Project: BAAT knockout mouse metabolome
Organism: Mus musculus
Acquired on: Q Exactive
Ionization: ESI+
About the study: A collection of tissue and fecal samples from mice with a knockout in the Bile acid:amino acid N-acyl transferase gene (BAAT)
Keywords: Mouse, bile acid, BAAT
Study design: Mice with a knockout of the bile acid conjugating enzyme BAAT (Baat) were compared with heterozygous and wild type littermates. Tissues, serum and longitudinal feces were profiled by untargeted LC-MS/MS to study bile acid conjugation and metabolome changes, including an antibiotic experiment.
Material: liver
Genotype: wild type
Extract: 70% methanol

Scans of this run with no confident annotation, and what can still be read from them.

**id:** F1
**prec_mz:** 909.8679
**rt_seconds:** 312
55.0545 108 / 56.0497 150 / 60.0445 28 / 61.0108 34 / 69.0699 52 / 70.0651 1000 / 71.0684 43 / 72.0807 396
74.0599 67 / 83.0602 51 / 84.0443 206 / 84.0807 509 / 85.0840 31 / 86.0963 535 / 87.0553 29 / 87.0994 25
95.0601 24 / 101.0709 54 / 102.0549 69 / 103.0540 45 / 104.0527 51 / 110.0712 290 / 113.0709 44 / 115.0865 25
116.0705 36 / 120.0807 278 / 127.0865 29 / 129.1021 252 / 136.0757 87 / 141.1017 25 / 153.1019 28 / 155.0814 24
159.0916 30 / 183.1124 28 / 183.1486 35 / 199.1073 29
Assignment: Small ions: 110.0712 C5H8N3+, 86.0963 C5H12N+, 84.0807 C5H10N+, 84.0443 C4H6NO+, 72.0807 C4H10N+, 70.0651 C4H8N+, 56.0497 C3H6N+, 55.0545 C4H7+. Possible markers: 110.0712 (histidine immonium), 86.0963 (leucine or isoleucine immonium), 84.0807 (lysine or pipecolate immonium).

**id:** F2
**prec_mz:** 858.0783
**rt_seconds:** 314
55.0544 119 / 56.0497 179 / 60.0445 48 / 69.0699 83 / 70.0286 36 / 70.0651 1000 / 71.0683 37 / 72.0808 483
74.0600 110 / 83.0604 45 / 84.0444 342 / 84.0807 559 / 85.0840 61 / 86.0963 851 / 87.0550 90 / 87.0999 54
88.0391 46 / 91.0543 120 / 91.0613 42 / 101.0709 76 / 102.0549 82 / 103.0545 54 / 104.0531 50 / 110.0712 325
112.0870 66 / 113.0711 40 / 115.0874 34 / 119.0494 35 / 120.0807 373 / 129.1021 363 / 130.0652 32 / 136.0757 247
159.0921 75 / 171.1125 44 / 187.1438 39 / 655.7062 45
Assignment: Small ions: 136.0757 C8H10NO+, 110.0712 C5H8N3+, 86.0963 C5H12N+, 84.0807 C5H10N+, 84.0444 C4H6NO+, 72.0808 C4H10N+, 70.0651 C4H8N+, 56.0497 C3H6N+. Possible markers: 136.0757 (tyrosine immonium), 110.0712 (histidine immonium), 86.0963 (leucine or isoleucine immonium).

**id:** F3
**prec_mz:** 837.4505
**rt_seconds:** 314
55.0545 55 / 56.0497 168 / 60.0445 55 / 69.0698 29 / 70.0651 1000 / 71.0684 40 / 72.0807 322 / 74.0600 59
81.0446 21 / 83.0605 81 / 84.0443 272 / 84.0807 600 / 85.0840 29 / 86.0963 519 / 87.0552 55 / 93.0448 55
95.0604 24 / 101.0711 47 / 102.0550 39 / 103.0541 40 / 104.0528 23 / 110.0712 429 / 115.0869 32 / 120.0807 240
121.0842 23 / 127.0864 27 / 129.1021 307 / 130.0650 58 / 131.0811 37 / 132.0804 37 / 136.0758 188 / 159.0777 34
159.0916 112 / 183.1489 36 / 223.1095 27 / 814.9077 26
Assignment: Small ions: 136.0758 C8H10NO+, 110.0712 C5H8N3+, 86.0963 C5H12N+, 84.0807 C5H10N+, 84.0443 C4H6NO+, 72.0807 C4H10N+, 70.0651 C4H8N+, 56.0497 C3H6N+. Possible markers: 136.0758 (tyrosine immonium), 110.0712 (histidine immonium), 86.0963 (leucine or isoleucine immonium).
